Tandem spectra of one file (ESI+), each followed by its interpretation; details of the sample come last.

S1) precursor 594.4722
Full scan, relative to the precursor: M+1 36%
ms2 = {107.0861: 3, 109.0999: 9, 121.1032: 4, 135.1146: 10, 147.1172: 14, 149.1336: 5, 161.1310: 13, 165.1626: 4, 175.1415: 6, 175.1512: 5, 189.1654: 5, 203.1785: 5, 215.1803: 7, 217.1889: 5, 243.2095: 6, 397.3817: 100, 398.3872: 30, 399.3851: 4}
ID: Likely Daucosterol, CCC(CCC(C)C1CCC2C3CC=C4CC(OC5OC(CO)C(O)C(O)C5O)CCC4(C)C3CCC12C)C(C)C or a close isomer (C35H60O6, [M+NH4]+). A better scan would help confirm this. (p = 0.82). Retention 3.5 min. CE 20.
Fragment ions: 147.1172 = C11H15+; 149.1336 = C11H17+; 189.1654 = C14H21+; 215.1803 = C16H23+; 397.3817 = C29H49+
Structure candidates for C35H60O6 [M+NH4]+, most likely first: 0.24 Daucosterol, CCC(CCC(C)C1CCC2C3CC=C4CC(OC5OC(CO)C(O)C(O)C5O)CCC4(C)C3CCC12C)C(C)C; 0.10 CCC(CCC(C)C1CCC2C3CC=C4C(OC5OC(CO)C(O)C(O)C5O)CCCC4(C)C3CCC12C)C(C)C; 0.04 CCC(CCC(C)C1CCC2C3CC=C4CC(OC5OC(O)C(O)C(O)C5CO)CCC4(C)C3CCC12C)C(C)C; 0.62 not listed

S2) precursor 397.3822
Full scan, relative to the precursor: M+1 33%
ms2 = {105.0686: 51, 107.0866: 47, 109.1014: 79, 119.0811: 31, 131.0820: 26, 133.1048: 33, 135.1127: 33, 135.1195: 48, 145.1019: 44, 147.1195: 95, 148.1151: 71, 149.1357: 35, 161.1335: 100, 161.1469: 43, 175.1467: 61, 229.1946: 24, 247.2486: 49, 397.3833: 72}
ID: Tentative composition C29H49+. Possibly formed in the source. Retention 3.5 min. CE 20.

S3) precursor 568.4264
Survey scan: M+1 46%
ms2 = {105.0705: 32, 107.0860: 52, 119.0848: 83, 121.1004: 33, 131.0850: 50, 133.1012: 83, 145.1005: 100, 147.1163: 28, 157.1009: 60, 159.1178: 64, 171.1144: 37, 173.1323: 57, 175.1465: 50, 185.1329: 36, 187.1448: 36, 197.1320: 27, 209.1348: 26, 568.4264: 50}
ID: Small ions: 159.1178 C12H15+, 133.1012 C10H13+, 107.0860 C8H11+, 105.0705 C8H9+. Retention 3.5 min. CE 20.

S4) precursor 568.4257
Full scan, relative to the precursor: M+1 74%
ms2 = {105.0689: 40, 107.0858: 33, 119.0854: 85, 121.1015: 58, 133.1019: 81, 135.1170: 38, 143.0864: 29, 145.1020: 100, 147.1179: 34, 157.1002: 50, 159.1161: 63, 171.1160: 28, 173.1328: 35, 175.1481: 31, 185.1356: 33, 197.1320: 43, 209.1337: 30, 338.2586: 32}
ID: Small ions: 173.1328 C13H17+, 147.1179 C11H15+, 145.1020 C11H13+, 143.0864 C11H11+, 133.1019 C10H13+, 119.0854 C9H11+, 107.0858 C8H11+. Retention 3.5 min. CE 20.

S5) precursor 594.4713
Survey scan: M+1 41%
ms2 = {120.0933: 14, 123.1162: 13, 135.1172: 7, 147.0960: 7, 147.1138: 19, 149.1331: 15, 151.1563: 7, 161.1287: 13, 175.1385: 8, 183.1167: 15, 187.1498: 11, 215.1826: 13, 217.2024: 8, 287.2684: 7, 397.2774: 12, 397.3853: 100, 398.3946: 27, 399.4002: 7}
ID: Likely Daucosterol, CCC(CCC(C)C1CCC2C3CC=C4CC(OC5OC(CO)C(O)C(O)C5O)CCC4(C)C3CCC12C)C(C)C or a close isomer (C35H60O6, [M+NH4]+). Likely class: Steroids and steroid derivatives. (p = 0.83). Retention 3.5 min. CE 20.
Fragment ions: 120.0933 = C9H12+•; 149.1331 = C11H17+; 183.1167 = C14H15+; 187.1498 = C14H19+; 397.3853 = C29H49+; 398.3946 = C29H50+•
Structure candidates for C35H60O6 [M+NH4]+, most likely first: 0.36 Daucosterol, CCC(CCC(C)C1CCC2C3CC=C4CC(OC5OC(CO)C(O)C(O)C5O)CCC4(C)C3CCC12C)C(C)C; 0.04 CCC(CCC(C)C1CCC2C3CC=C4CC(OC5OC(O)C(O)C(O)C5CO)CCC4(C)C3CCC12C)C(C)C; 0.04 CCC(CCC(C)C1CCC2C3CC=C4CC(OC5OC(OC)C(O)C(O)C5O)CCC4(C)C3CCC12C)C(C)C; 0.03 CC(C)C(C)CCCC(C)C1CCC2C3CC=C4CC(OC5OC(CO)C(O)C(O)C5O)CCC4(C)C3CCC12C (in silico); 0.53 not listed

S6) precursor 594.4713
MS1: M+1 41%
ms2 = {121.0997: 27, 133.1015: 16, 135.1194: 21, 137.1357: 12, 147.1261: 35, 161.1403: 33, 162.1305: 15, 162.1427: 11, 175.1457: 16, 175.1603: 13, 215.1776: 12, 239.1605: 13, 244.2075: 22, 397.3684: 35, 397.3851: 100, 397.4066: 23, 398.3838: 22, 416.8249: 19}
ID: Tentative composition C35H64NO6+. Likely class: Steroids and steroid derivatives. (p = 0.89). Retention 3.5 min. CE 20.
Fragment ions: 133.1015 = C10H13+; 244.2075 = C17H26N+; 397.3684 = C25H49O3+; 397.3851 = C29H49+; 397.4066 = C26H53O2+

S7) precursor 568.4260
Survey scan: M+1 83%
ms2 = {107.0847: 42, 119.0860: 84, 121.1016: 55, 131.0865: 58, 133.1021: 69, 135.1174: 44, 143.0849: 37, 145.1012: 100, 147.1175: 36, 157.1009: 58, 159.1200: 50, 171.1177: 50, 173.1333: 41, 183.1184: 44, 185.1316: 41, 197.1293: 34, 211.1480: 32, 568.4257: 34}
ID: Small ions: 173.1333 C13H17+, 171.1177 C13H15+, 147.1175 C11H15+, 145.1012 C11H13+, 133.1021 C10H13+, 131.0865 C10H11+, 119.0860 C9H11+. Retention 3.5 min. CE 20.

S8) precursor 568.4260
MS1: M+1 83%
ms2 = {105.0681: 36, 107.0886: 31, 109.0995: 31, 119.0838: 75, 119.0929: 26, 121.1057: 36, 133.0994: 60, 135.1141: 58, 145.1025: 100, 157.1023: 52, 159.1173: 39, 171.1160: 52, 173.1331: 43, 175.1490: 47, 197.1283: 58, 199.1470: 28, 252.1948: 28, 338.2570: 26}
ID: Small ions: 173.1331 C13H17+, 159.1173 C12H15+, 157.1023 C12H13+, 145.1025 C11H13+. Retention 3.5 min. CE 20.

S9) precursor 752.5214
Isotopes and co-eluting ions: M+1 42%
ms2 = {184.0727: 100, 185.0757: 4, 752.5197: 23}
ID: Tentative composition C42H75NO8P+. Likely class: Glycerophospholipids. (p = 0.88). Retention 3.5 min. CE 20.
Fragment ions: 184.0727 = C9H12O4+•; 752.5197 = C42H75NO8P+ (precursor)

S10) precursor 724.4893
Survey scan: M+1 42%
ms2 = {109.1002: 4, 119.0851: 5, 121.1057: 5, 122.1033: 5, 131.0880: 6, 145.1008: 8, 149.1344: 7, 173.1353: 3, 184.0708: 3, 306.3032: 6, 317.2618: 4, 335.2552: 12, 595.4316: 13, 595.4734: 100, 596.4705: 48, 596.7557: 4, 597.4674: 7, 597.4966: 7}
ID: Tentative composition C40H71NO8P+. (p = 0.87). Retention 3.5 min. CE 20.
Fragment ions: 119.0851 = C9H11+; 145.1008 = C11H13+; 597.4674 = C35H66O5P+

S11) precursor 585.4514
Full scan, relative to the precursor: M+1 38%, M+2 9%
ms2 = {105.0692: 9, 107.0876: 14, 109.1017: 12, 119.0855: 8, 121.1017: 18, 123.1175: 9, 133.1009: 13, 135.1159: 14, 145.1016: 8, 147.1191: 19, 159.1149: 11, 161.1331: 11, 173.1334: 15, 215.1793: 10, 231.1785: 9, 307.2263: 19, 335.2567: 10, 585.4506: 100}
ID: The ion is C37H61O5+. Retention 3.6 min. CE 20.

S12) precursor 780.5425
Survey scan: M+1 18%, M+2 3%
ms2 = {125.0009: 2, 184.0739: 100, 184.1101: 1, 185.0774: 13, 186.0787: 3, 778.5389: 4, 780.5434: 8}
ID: Probably PC 36:6, C44H76NO8P, as [M+H]+. What was isolated is the M+2 isotope of that ion. (p = 0.88). Retention 3.6 min. CE 20.

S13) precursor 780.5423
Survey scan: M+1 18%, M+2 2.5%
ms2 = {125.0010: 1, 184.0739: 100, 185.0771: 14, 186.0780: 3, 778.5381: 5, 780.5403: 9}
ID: Probably PC 36:6, C44H76NO8P, as [M+H]+. What was isolated is the M+2 isotope of that ion. (p = 0.75). Retention 3.6 min. CE 20.

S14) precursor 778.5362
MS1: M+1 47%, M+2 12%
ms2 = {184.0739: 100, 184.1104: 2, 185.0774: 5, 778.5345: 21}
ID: Likely formula C44H76NO8P ([M+H]+, ion C44H77NO8P+). (p = 0.81). Retention 3.6 min. CE 20.
Fragment ions: 184.0739 = C5H15NO4P+; 778.5345 = C44H77NO8P+ (precursor)

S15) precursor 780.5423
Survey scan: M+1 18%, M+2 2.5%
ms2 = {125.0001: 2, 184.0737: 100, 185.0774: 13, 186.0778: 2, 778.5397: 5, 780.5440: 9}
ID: Probably PC 36:6, C44H76NO8P, as [M+H]+. What was isolated is the M+2 isotope of that ion. (p = 0.75). Retention 3.6 min. CE 20.

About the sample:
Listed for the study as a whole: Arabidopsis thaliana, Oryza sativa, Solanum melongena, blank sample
MS platform: Waters XEVO-G2QTOF
Title: A lipidome atlas in MS-DIAL 4 (Plants study)
